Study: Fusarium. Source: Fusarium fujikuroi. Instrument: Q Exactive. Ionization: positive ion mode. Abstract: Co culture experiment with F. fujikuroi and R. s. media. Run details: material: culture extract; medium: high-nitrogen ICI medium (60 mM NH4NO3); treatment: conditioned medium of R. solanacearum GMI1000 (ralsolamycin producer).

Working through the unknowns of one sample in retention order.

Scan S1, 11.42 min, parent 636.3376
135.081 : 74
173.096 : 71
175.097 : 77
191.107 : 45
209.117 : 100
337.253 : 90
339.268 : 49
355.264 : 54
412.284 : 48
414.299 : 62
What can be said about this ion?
Fragments with one fitting formula: 135.081 C9H11O+.

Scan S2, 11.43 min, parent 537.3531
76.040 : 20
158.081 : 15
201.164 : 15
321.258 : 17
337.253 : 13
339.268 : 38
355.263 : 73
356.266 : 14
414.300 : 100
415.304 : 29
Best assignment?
[M+H]+ of C29H48N2O7; a weak lead is CC(CCC(=O)NCC(=O)O)C1CCC2C3C(O)CC4CC(NC(CO)C(=O)O)CCC4(C)C3CCC12C or something close to it. Likely class: Steroids and steroid derivatives. Confidence 0.68.
Peaks:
- m/z 76.040 C2H6NO2+
- m/z 158.081 C7H12NO3+
- m/z 201.164 C15H21+
- m/z 339.268 C24H35O+ loss of C5H14N2O6
- m/z 355.263 C24H35O2+ loss of C5H14N2O5
- m/z 414.300 C26H40NO3+ loss of C3H9NO4

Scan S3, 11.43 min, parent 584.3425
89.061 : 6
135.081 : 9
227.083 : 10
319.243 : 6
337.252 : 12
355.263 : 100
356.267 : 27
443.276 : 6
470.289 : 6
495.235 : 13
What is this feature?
Tentative composition C30H50NO10+. Confidence 0.50.
Peaks:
- m/z 89.061 C4H9O2+
- m/z 135.081 C9H11O+
- m/z 319.243 C24H31+
- m/z 355.263 C24H35O2+

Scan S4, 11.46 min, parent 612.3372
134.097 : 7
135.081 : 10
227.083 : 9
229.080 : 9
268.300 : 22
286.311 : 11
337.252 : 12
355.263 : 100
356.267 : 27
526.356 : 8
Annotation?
Fragments with one fitting formula: 135.081 C9H11O+, 134.097 C9H12N+.

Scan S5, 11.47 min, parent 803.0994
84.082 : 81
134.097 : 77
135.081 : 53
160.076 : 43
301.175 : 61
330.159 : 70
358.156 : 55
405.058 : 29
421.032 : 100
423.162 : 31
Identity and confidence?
Fragments with one fitting formula: 135.081 C9H11O+, 134.097 C9H12N+, 84.082 C5H10N+. Commonly read as 84.082 (lysine or pipecolate immonium), though other structures fit.

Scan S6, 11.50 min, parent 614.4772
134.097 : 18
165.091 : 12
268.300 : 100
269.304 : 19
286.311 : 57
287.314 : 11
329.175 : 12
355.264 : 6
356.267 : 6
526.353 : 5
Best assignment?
Ranked ion formulas (unconfirmed): C38H64NO5+, score 0.85. If right, neutral C38H60O5, [M+NH4]+. If C38H64NO5+: main product ions: 355.264 C24H35O2+, 329.175 C20H25O4+, 286.311 C18H40NO+, 268.300 C18H38N+, 165.091 C10H13O2+.

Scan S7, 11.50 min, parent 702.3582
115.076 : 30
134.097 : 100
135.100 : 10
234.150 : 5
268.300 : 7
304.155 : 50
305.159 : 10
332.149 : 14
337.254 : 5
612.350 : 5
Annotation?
Fragments with one fitting formula: 134.097 C9H12N+, 115.076 C6H11O2+. Ranked ion formulas (unconfirmed): C36H52N3O11+, score 0.10.

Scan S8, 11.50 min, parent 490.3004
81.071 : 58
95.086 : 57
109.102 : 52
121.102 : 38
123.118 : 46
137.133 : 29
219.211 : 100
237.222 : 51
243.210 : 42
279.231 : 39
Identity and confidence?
Tentative composition C24H44NO9+. Confidence 0.65.
Peaks:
- m/z 81.071 C6H9+
- m/z 95.086 C7H11+
- m/z 109.102 C8H13+
- m/z 121.102 C9H13+
- m/z 123.118 C9H15+
- m/z 137.133 C10H17+
- m/z 219.211 C16H27+
- m/z 237.222 C16H29O+
- m/z 243.210 C18H27+

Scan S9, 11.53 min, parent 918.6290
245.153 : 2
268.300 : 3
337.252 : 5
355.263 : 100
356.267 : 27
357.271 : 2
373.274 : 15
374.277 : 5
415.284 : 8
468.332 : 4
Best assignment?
Tentative composition C52H88NO12+. Another ion of the same compound would help confirm this. Confidence 0.86.
Peaks:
- m/z 355.263 C24H35O2+
- m/z 373.274 C24H37O3+
- m/z 415.284 C26H39O4+

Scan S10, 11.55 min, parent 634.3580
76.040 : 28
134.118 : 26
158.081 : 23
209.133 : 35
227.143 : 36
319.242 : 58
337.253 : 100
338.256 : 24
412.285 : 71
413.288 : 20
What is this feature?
Fragments with one fitting formula: 134.118 C6H16NO2+.

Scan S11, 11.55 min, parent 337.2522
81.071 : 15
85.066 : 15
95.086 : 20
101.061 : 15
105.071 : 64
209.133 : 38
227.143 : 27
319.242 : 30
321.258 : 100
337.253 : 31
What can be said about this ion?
Tentative composition C24H33O+. Confidence 0.81.
Peaks:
- m/z 81.071 C6H9+
- m/z 85.066 C5H9O+
- m/z 95.086 C7H11+
- m/z 105.071 C8H9+
- m/z 209.133 C16H17+ loss of C8H16O
- m/z 227.143 C16H19O+ loss of C8H14
- m/z 319.242 C24H31+ loss of H2O
- m/z 337.253 C24H33O+ (precursor)

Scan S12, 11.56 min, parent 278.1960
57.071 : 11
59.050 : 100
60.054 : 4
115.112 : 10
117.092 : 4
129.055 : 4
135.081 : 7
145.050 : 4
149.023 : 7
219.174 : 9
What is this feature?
Ion C13H28NO5+, likely [M+NH4]+ of C13H24O5; structure open. Confidence 0.79.
Peaks:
- m/z 57.071 C4H9+
- m/z 59.050 C3H7O+
- m/z 115.112 C7H15O+ loss of C6H13NO4
- m/z 117.092 C6H13O2+ loss of C7H15NO3
- m/z 135.081 C9H11O+ loss of C4H17NO4

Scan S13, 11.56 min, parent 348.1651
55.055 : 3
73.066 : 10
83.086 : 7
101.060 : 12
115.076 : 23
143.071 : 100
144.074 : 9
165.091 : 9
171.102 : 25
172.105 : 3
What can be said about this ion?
Ion C15H26NO8+, likely [M+NH4]+ of C15H22O8; structure open. Confidence 0.79.
Peaks:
- m/z 73.066 C4H9O+
- m/z 83.086 C6H11+
- m/z 101.060 C5H9O2+
- m/z 115.076 C6H11O2+
- m/z 165.091 C10H13O2+ loss of C5H13NO6
- m/z 171.102 C9H15O3+ loss of C6H11NO5

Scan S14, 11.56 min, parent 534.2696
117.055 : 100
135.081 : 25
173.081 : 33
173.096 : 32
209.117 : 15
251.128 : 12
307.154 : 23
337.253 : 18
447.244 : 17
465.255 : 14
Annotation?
Fragments with one fitting formula: 135.081 C9H11O+, 117.055 C5H9O3+.

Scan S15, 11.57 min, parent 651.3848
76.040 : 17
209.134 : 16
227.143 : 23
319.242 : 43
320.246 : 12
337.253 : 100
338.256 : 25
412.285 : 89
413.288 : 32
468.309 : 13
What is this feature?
Tentative composition C34H55N2O10+. Likely class: Steroids and steroid derivatives. Confidence 0.65.
Peaks:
- m/z 76.040 C2H6NO2+
- m/z 209.134 C16H17+
- m/z 227.143 C16H19O+
- m/z 319.242 C24H31+
- m/z 337.253 C24H33O+
- m/z 412.285 C26H38NO3+
- m/z 468.309 C26H44O7+•

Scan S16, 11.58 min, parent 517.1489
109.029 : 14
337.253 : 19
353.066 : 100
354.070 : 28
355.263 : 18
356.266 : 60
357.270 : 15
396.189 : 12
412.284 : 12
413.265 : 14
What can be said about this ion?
The ion is C29H25O9+. This scan alone may not settle the call. Some main peaks are unassigned, so the spectrum may be mixed.

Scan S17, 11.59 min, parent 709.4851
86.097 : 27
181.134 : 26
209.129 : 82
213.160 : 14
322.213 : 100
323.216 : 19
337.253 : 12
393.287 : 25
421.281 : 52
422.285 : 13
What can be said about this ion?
Fragments with one fitting formula: 86.097 C5H12N+. Commonly read as 86.097 (leucine or isoleucine immonium), though other structures fit.

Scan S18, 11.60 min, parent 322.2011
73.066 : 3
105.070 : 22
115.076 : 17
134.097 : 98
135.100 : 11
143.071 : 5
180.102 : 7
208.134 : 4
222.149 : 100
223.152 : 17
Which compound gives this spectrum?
Ion C18H28NO4+, likely [M+H]+ of C18H27NO4; structure open. Confidence 0.86.
Peaks:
- m/z 105.070 C8H9+
- m/z 115.076 C6H11O2+
- m/z 134.097 C9H12N+ loss of C9H16O4
- m/z 180.102 C10H14NO2+ loss of C8H14O2
- m/z 222.149 C13H20NO2+ loss of C5H8O2

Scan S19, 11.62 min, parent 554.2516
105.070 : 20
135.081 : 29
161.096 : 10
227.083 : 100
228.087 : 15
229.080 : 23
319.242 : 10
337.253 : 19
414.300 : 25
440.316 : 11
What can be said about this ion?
Tentative composition C28H41ClNO8+. Confidence 0.68.
Peaks:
- m/z 105.070 C8H9+
- m/z 135.081 C9H11O+
- m/z 161.096 C11H13O+
- m/z 227.083 C12H16ClO2+
- m/z 319.242 C24H31+
- m/z 414.300 C26H40NO3+ loss of C2HClO5

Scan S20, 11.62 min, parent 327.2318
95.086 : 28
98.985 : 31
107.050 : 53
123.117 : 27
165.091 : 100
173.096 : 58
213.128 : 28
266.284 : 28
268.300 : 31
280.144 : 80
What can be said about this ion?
Ion C22H31O2+, likely [M+H]+ of C22H30O2; structure open. Confidence 0.85.
Peaks:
- m/z 95.086 C7H11+
- m/z 107.050 C7H7O+
- m/z 123.117 C9H15+
- m/z 165.091 C10H13O2+ loss of C12H18
- m/z 173.096 C12H13O+ loss of C10H18O
- m/z 213.128 C15H17O+ loss of C7H14O

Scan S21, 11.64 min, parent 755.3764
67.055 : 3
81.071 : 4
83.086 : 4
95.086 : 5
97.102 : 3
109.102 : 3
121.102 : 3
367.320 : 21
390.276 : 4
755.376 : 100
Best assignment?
[M+Na]+ of C43H56O10; a weak lead is CC(C)(c1ccc(OCC(O)CO)cc1)c1ccc(OCC(O)CCCC(O)COc2ccc(C(C)(C)c3ccc(OCC(O)CO)cc3)cc2)cc1 or something close to it. Likely class: Benzene and substituted derivatives. Another ion of the same compound would help confirm this. Confidence 0.51.
Peaks:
- m/z 67.055 C5H7+
- m/z 81.071 C6H9+
- m/z 83.086 C6H11+
- m/z 95.086 C7H11+
- m/z 97.102 C7H13+
- m/z 109.102 C8H13+
- m/z 121.102 C9H13+
- m/z 755.376 C43H56NaO10+ (precursor)

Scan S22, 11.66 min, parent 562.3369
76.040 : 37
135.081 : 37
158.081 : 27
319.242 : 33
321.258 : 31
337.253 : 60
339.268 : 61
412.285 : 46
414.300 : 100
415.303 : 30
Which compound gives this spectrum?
Tentative composition C31H48NO8+. Confidence 0.60.
Peaks:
- m/z 76.040 C2H6NO2+
- m/z 135.081 C9H11O+
- m/z 158.081 C7H12NO3+
- m/z 319.242 C24H31+
- m/z 321.258 C24H33+
- m/z 337.253 C24H33O+
- m/z 339.268 C24H35O+
- m/z 412.285 C26H38NO3+ loss of C5H10O5
- m/z 414.300 C26H40NO3+ loss of C5H8O5

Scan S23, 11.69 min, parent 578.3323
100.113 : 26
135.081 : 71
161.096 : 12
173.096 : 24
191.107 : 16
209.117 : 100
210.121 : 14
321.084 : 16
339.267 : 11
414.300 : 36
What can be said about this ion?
Fragments with one fitting formula: 135.081 C9H11O+, 100.113 C6H14N+.

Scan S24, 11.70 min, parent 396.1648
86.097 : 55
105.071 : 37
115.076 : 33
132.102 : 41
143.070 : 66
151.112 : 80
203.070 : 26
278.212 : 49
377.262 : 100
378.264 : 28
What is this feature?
Tentative composition C19H26NO8+. Confidence 0.69.
Possible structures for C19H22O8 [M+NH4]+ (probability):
- 10% Hypothemycin, COc1cc(O)c2c(c1)C1OC1CC(O)C(O)C(=O)C=CCC(C)OC2=O
- 90% not listed
Peaks:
- m/z 86.097 C5H12N+
- m/z 105.071 C8H9+
- m/z 115.076 C6H11O2+
- m/z 132.102 C6H14NO2+
- m/z 151.112 C10H15O+
- m/z 203.070 C12H11O3+ loss of C7H15NO5

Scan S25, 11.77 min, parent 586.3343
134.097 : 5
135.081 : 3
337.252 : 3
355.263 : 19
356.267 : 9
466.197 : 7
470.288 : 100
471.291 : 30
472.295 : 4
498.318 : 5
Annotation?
Ion C31H49NNaO8+, likely [M+Na]+ of C31H49NO8; structure open. Likely class: Steroids and steroid derivatives. Another ion of the same compound would help confirm this. Confidence 0.79.
Peaks:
- m/z 134.097 C9H12N+
- m/z 470.288 C26H41NNaO5+ loss of C5H8O3

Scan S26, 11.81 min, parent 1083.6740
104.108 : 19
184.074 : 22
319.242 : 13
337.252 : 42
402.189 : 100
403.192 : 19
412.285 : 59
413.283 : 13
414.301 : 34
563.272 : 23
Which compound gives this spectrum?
Fragments with one fitting formula: 104.108 C5H14NO+. Commonly read as 104.108 (choline), though other structures fit.

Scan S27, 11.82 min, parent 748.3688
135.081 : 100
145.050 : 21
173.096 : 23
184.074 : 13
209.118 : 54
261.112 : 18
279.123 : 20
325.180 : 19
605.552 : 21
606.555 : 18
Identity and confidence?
Fragments with one fitting formula: 135.081 C9H11O+. Ranked ion formulas (unconfirmed): C42H54NO11+, score 0.22.

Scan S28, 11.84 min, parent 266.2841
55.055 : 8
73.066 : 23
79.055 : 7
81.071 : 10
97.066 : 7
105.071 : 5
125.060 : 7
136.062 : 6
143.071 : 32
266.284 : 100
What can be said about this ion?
Tentative composition C18H36N+. Possibly formed in the source.

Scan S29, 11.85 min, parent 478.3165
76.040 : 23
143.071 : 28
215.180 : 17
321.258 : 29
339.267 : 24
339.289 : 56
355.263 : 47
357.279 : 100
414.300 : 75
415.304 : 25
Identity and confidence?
Ion C27H44NO6+, likely [M+H]+ of C27H43NO6; structure open. Likely class: Steroids and steroid derivatives. Confidence 0.77.
Peaks:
- m/z 76.040 C2H6NO2+
- m/z 215.180 C16H23+
- m/z 321.258 C24H33+ loss of C3H11NO6
- m/z 355.263 C24H35O2+ loss of C3H9NO4
- m/z 357.279 C24H37O2+ loss of C3H7NO4
- m/z 414.300 C26H40NO3+ loss of CH2O2 + H2O

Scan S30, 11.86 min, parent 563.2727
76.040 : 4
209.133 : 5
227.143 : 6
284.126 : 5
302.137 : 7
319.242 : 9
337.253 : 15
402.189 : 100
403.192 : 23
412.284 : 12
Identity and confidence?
Ranked ion formulas (unconfirmed): C25H44N2O10P+, score 0.18; C30H40N2NaO7+, score 0.11.
